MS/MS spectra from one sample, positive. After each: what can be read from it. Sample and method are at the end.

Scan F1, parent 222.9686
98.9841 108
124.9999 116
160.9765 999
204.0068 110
Best ion formula, uncertain: C4H10Cl2O4P+. Likely class: Organic phosphoric acids and derivatives. Possibly formed in the source. Estimated probability 0.71. tR 39.1 min.

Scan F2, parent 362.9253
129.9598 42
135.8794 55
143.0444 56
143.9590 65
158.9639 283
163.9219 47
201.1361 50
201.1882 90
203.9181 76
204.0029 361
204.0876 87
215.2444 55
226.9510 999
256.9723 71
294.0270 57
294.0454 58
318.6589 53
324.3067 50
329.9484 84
Reads as inorganic or metal-containing ion. This scan alone may not settle the call. Estimated probability 0.78. tR 38.0 min.

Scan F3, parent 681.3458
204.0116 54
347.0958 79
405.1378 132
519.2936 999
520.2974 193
Best ion formula, uncertain: C33H54NaO13+. Estimated probability 0.58. tR 37.2 min.
Assigned peaks: 347.0958: C12H20NaO10+; 405.1378: C15H26NaO11+; 519.2936: C27H44NaO8+

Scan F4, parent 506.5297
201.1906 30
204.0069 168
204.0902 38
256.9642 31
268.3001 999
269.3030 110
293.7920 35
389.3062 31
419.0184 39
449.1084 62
Likely formula C34H67NO ([M+H]+, ion C34H68NO+). Likely class: Fatty Acyls. Estimated probability 0.80. tR 36.3 min.
Assigned peaks: 268.3001: C18H38N+
Ranked candidates for C34H67NO [M+H]+: N-[(Z)-octadec-9-enyl]hexadecanamide, CCCCCCCCC=CCCCCCCCCNC(=O)CCCCCCCCCCCCCCC (38%); none of these (62%)

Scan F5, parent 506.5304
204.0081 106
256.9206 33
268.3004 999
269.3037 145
Best ion formula, uncertain: C34H68NO+. The call may need more than this one scan. Estimated probability 0.59. tR 37.4 min.
Assigned peaks: 268.3004: C18H38N+
Ranked candidates for C34H67NO [M+H]+: N-[(Z)-octadec-9-enyl]hexadecanamide, CCCCCCCCC=CCCCCCCCCNC(=O)CCCCCCCCCCCCCCC (27%); none of these (73%)

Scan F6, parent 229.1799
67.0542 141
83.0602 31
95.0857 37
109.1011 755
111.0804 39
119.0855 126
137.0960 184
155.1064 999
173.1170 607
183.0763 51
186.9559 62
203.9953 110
Likely formula C13H24O3 ([M+H]+, ion C13H25O3+). Estimated probability 0.72. tR 41.8 min.
Assigned peaks: 67.0542: C5H7+; 109.1011: C8H13+; 119.0855: C9H11+; 155.1064: C9H15O2+ (C4H10O lost); 173.1170: C9H17O3+ (C4H8 lost)

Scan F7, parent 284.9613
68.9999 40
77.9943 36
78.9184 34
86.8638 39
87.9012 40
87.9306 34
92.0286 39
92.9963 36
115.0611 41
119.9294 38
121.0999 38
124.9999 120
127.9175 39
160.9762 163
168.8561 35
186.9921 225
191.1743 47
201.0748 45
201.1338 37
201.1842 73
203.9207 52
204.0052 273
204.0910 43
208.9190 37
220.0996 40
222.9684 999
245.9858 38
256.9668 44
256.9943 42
Tentatively Tris(2-chloroethyl) phosphate, O=P(OCCCl)(OCCCl)OCCCl (C6H12Cl3O4P, [M+H]+). Likely class: Organic phosphoric acids and derivatives. Estimated probability 0.61. tR 31.9 min.
Assigned peaks: 256.9668: C5H13Cl3O3P+ (CO lost)
Ranked candidates for C6H12Cl3O4P [M+H]+: Tris(2-chloroethyl) phosphate, O=P(OCCCl)(OCCCl)OCCCl (61%); none of these (39%)

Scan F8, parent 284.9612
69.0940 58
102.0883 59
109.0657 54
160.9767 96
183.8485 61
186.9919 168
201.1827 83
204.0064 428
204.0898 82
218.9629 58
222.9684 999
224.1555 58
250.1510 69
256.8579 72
[M+H]+ of C6H12Cl3O4P, probably Tris(2-chloroethyl) phosphate, O=P(OCCCl)(OCCCl)OCCCl. Likely class: Organic phosphoric acids and derivatives. Estimated probability 0.84. tR 32.4 min.
Ranked candidates for C6H12Cl3O4P [M+H]+: Tris(2-chloroethyl) phosphate, O=P(OCCCl)(OCCCl)OCCCl (84%); none of these (16%)

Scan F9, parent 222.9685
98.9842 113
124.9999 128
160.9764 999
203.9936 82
Best ion formula, uncertain: C4H10Cl2O4P+. Likely class: Organic phosphoric acids and derivatives. Possibly formed in the source. Estimated probability 0.71. tR 42.5 min.

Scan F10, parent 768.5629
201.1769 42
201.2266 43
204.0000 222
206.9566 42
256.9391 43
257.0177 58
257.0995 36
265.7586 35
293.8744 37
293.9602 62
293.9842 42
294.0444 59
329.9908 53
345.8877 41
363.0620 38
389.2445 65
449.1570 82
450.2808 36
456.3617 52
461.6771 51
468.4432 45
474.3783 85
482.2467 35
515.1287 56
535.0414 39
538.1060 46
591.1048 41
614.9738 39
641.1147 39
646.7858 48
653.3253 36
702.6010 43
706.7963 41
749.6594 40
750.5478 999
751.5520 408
Best ion formula, uncertain: C43H78NO10+. tR 33.0 min.

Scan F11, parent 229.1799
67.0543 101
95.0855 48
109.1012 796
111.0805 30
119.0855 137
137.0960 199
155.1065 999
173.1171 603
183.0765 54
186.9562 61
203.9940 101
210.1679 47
Likely formula C13H24O3 ([M+H]+, ion C13H25O3+). Estimated probability 0.72. tR 44.1 min.
Assigned peaks: 67.0543: C5H7+; 95.0855: C7H11+; 109.1012: C8H13+; 119.0855: C9H11+; 155.1065: C9H15O2+ (C4H10O lost); 173.1171: C9H17O3+ (C4H8 lost)

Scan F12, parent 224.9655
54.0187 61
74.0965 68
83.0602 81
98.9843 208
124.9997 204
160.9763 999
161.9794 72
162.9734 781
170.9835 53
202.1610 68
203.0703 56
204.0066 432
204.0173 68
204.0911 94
Reads as inorganic or metal-containing ion. Estimated probability 0.80. tR 38.2 min.

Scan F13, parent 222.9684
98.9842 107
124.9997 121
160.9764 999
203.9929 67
Best ion formula, uncertain: C4H10Cl2O4P+. Likely class: Organic phosphoric acids and derivatives. Possibly formed in the source. Estimated probability 0.71. tR 45.9 min.

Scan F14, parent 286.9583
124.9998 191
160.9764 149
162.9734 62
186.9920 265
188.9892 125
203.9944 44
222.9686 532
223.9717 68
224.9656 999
Best ion formula, uncertain: C6H13Cl3O4P+. What was isolated is the M+2 isotope of that ion. Estimated probability 0.84. tR 45.2 min.

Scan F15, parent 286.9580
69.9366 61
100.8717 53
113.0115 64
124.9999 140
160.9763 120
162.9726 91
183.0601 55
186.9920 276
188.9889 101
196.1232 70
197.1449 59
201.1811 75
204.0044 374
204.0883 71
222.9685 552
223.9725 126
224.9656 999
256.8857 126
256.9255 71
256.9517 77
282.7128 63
Best ion formula, uncertain: C6H13Cl3O4P+. What was isolated is the M+2 isotope of that ion. tR 31.6 min.

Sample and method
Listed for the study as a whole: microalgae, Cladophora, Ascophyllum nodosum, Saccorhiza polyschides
MS platform: LTQ Orbitrap
Sample metadata: material: microalgal culture extract; extract: ethyl acetate; strain: CCAP 233-1
Dataset: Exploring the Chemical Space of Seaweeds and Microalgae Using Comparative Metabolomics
